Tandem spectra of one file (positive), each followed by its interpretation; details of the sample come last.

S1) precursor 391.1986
70.0656 : 914 "C4H8N+"
72.0811 : 62 "C4H10N+"
84.0446 : 84 "C4H6NO+"
84.0810 : 53 "C5H10N+"
86.0967 : 516 "C5H12N+"
115.0868 : 65 "C5H11N2O+"
120.0809 : 264 "C8H10N+"
129.1023 : 81 "C6H13N2O+"
131.1178 : 70 "C6H15N2O+"
147.0765 : 60 "C5H11N2O3+"
149.0241 : 62 "C8H5O3+"
173.0923 : 999 "C7H13N2O3+"
191.1182 : 116 "C11H15N2O+"
217.1338 : 47 "C13H17N2O+ (C6H10N2O4 lost)"
226.1189 : 77 "C10H16N3O3+ (C9H11NO2 lost)"
242.1501 : 101 "C11H20N3O3+ (C8H7NO2 lost)"
244.1293 : 113 "C10H18N3O4+ (C9H9NO lost)"
391.1990 : 50 "precursor"
Annotation: Ion formula probably C19H27N4O5+. Confidence 0.53. It comes off at 2.1 min.

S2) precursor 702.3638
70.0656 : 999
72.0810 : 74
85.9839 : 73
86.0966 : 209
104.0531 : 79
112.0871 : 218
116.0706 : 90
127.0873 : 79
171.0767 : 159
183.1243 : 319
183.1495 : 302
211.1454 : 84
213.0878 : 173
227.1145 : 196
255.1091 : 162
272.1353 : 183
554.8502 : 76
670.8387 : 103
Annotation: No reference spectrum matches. No formula scored well. Fragments with one fitting formula: 171.0767 C7H11N2O3+, 127.0873 C6H11N2O+, 116.0706 C5H10NO2+, 112.0871 C5H10N3+, 86.0966 C5H12N+, 72.0810 C4H10N+, 70.0656 C4H8N+. Often a marker: 86.0966 (leucine or isoleucine immonium), 70.0656 (proline immonium); isomers are possible. It comes off at 2.1 min.

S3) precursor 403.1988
70.0655 : 999 "C4H8N+"
86.0966 : 61 "C5H12N+"
125.0711 : 604 "C6H9N2O+"
130.0652 : 71 "C9H8N+"
132.0810 : 58 "C9H10N+"
136.0759 : 41 "C8H10NO+"
159.0918 : 361 "C10H11N2+"
256.1456 : 405 "C15H18N3O+ (C5H9NO4 lost)"
284.1398 : 389 "C16H18N3O2+ (C4H9NO3 lost)"
289.1187 : 155 "C15H17N2O4+ (C5H10N2O lost)"
306.1452 : 102 "C15H20N3O4+ (C5H7NO lost)"
385.1874 : 61 "C20H25N4O4+ (H2O lost)"
403.1978 : 65 "precursor"
Annotation: Likely CC(O)C(NC(=O)C(Cc1c[nH]c2ccccc12)NC(=O)C1CCCN1)C(=O)O or a close isomer (C20H26N4O5, [M+H]+). Likely class: Carboxylic acids and derivatives. Confidence 0.76. It comes off at 2.1 min.
Chance of each structure for C20H26N4O5 [M+H]+: CC(O)C(NC(=O)C(Cc1c[nH]c2ccccc12)NC(=O)C1CCCN1)C(=O)O: 0.76; not listed: 0.24

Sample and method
Instrument: Q Exactive
Preparation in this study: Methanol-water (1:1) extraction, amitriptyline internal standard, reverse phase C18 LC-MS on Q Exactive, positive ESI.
Sample: setting: anaerobic; time: 6 h; run type: medium control; medium: diluted BHI; extract: methanol-water (1:1); treatment: phloretin; method: C18 reverse phase, positive ESI, Q Exactive
Title: Bacteroides thetaiotaomicron
Repository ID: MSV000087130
